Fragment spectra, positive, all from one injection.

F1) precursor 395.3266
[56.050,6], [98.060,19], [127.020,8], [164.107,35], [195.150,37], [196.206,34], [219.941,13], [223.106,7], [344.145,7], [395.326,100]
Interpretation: Tentative composition C23H43N2O3+. Confidence 0.53. RT = 4.5 min.
Fragment ions: 56.050 C3H6N+; 98.060 C5H8NO+; 164.107 C10H14NO+; 195.150 C11H19N2O+; 196.206 C13H26N+; 395.326 C23H43N2O3+ (precursor)

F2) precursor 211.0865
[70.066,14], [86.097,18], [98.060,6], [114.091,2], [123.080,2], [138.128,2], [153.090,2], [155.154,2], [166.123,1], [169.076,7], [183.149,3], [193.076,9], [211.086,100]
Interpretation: The ion is C13H11N2O+. RT = 3.9 min

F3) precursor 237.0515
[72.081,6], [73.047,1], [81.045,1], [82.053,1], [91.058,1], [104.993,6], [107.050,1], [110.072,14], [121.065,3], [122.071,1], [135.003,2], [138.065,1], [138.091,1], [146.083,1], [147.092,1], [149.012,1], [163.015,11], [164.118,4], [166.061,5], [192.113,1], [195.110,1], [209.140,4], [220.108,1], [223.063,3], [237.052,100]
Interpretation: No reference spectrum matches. No confident formula. RT = 0.3 min

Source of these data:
Source: Pseudomonas donghuensis
Acquired on: Q Exactive HF
Genotype: wild type
Strain: SVBP6
Title: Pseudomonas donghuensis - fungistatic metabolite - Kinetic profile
